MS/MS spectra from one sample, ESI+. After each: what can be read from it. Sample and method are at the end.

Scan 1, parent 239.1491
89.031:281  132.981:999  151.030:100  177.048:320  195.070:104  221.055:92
The ion is C10H23O6+. A better scan would help confirm this. Much of the strong signal is not assigned to this ion. It comes off at 3.0 min.

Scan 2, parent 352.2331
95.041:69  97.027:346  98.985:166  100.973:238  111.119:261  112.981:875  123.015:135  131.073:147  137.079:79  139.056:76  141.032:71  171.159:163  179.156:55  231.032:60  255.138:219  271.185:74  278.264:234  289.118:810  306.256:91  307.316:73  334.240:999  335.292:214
Ion formula probably C16H34NO7+. A better scan would help confirm this. Much of the strong signal is not assigned to this ion. It comes off at 3.1 min.

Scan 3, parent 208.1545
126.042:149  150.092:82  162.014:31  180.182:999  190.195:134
Ion formula probably C9H22NO4+. A better scan would help confirm this. Much of the strong signal is not assigned to this ion. It comes off at 3.2 min.

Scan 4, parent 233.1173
121.028:32  149.060:800[C9H9O2+ (C5H8O lost)]  205.122:999[C13H17O2+ (CO lost)]  233.118:377[precursor]
[M+H-H2O]+ of C14H18O4; a weak lead is 5-(4-ethoxyphenyl)-3-methyl-5-oxopentanoic acid, CCOc1ccc(C(=O)CC(C)CC(=O)O)cc1 or something close to it. Class: Organooxygen compounds. It comes off at 3.2 min.
Chance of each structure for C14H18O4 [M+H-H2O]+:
5-(4-ethoxyphenyl)-3-methyl-5-oxopentanoic acid, CCOc1ccc(C(=O)CC(C)CC(=O)O)cc1, p=0.29
other, p=0.71

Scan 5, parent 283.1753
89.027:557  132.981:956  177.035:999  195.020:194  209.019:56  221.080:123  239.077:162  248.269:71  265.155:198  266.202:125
The ion is C12H27O7+. A better scan would help confirm this. Much of the strong signal is not assigned to this ion. It comes off at 3.3 min.

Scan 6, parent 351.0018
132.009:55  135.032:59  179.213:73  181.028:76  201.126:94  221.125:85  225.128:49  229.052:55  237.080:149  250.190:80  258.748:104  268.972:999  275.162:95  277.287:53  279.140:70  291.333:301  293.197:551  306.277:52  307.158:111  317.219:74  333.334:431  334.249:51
Probably not a sample metabolite as such: salt cluster ion, C8H12O8Na5+. A better scan would help confirm this. It comes off at 3.3 min.

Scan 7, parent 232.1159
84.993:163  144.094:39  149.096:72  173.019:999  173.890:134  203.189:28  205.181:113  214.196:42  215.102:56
The ion is C8H19NNaO5+. Another ion of the same compound would help confirm this. Much of the strong signal is not assigned to this ion. It comes off at 3.4 min.

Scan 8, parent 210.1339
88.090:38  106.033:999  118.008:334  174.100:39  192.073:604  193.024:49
The ion is C8H20NO5+. A better scan would help confirm this. Much of the strong signal is not assigned to this ion. It comes off at 3.4 min.

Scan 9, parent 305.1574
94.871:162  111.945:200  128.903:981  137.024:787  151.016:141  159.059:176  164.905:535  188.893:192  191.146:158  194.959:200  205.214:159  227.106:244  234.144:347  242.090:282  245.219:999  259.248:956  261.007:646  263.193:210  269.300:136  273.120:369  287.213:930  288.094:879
The ion is C12H26NaO7+. Another ion of the same compound would help confirm this. Much of the strong signal is not assigned to this ion. It comes off at 3.4 min.

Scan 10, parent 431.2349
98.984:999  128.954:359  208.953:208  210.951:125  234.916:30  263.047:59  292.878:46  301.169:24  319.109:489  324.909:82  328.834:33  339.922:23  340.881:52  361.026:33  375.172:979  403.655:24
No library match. Formula candidates: C25H36O4P+ (score 0.34, explains 48%). Mass differences fit C4H8 to 375.172. It comes off at 3.4 min.

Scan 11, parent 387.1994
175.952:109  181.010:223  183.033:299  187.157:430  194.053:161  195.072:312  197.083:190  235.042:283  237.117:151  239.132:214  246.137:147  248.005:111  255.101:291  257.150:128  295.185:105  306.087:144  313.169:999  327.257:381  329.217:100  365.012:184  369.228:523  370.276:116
Ion formula probably C17H32NaO8+. A better scan would help confirm this. Much of the strong signal is not assigned to this ion. It comes off at 3.5 min.

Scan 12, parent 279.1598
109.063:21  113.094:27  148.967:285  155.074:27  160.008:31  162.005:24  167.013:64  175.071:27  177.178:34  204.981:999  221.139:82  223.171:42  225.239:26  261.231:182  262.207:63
Ion formula probably C16H23O4+. A better scan would help confirm this. Much of the strong signal is not assigned to this ion. It comes off at 3.6 min.

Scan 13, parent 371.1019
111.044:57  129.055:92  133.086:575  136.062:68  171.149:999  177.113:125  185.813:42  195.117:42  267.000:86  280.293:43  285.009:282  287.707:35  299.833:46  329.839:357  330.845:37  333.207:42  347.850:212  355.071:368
Reads as siloxane background ion. A better scan would help confirm this. It comes off at 3.7 min.

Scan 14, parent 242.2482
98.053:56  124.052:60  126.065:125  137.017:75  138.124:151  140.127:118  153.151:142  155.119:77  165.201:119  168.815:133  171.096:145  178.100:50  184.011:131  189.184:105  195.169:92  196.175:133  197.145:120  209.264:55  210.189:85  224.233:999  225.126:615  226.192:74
Ion formula probably C15H32NO+. Much of the strong signal is not assigned to this ion. It comes off at 3.7 min.

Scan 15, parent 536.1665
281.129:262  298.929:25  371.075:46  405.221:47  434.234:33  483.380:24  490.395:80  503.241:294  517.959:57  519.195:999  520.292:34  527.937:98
Reads as siloxane background ion. A better scan would help confirm this. It comes off at 3.8 min.

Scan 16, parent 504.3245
319.110:75[C17H20O4P+]  375.173:999[C21H28O4P+]  431.235:634[C25H36O4P+ (C4H11N lost)]  487.298:167[C29H44O4P+ (NH3 lost)]
Ion formula probably C29H47NO4P+. It comes off at 3.8 min.
Chance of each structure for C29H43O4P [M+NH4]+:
CC(C)(C)c1cc2c(c(C(C)(C)C)c1)OP(=O)(O)Oc1c(cc(C(C)(C)C)cc1C(C)(C)C)C2, p=0.47
other, p=0.53

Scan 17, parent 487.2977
133.086:28  319.110:169[C17H20O4P+]  375.172:999[C21H28O4P+]  431.235:134[C25H36O4P+ (C4H8 lost)]
Tentatively CC(C)(C)c1cc2c(c(C(C)(C)C)c1)OP(=O)(O)Oc1c(cc(C(C)(C)C)cc1C(C)(C)C)C2 (C29H43O4P, [M+H]+). It comes off at 3.8 min.
Chance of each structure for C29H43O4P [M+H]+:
CC(C)(C)c1cc2c(c(C(C)(C)C)c1)OP(=O)(O)Oc1c(cc(C(C)(C)C)cc1C(C)(C)C)C2, p=0.52
other, p=0.48

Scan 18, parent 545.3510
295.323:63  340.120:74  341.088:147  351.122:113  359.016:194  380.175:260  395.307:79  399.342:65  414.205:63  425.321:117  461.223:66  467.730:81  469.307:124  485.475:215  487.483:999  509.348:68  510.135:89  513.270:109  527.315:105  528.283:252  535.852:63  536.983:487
Ion formula probably C31H50N2O4P+. Another ion of the same compound would help confirm this. Much of the strong signal is not assigned to this ion. It comes off at 3.9 min.

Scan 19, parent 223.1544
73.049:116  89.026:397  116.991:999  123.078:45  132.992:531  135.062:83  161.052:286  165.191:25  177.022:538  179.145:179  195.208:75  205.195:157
The ion is C10H23O5+. A better scan would help confirm this. Much of the strong signal is not assigned to this ion. It comes off at 3.9 min.

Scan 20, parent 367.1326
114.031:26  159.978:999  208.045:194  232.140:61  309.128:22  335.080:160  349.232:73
The ion is C17H23N2O5S+. A better scan would help confirm this. Much of the strong signal is not assigned to this ion. It comes off at 3.9 min.

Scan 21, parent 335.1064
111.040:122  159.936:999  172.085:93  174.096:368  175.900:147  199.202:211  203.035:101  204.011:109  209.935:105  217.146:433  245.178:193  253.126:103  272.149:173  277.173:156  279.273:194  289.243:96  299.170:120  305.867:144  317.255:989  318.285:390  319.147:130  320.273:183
The ion is C16H19N2O4S+. A better scan would help confirm this. Much of the strong signal is not assigned to this ion. It comes off at 3.9 min.

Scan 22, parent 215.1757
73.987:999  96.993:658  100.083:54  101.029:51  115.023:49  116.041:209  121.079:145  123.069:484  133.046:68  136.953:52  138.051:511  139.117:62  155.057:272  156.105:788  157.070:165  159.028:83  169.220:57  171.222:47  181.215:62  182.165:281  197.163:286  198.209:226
The ion is C11H23N2O2+. A better scan would help confirm this. Much of the strong signal is not assigned to this ion. It comes off at 4.0 min.

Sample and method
Organism or sample type: Homo sapiens
Acquired on: LTQ Orbitrap Velos
Preparation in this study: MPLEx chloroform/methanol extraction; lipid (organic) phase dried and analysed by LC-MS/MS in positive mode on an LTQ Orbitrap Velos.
Sample metadata: method: lipidomics, positive mode; material: Calu-3 2B4 cells; time: 12 hours; treatment: mock infection
Data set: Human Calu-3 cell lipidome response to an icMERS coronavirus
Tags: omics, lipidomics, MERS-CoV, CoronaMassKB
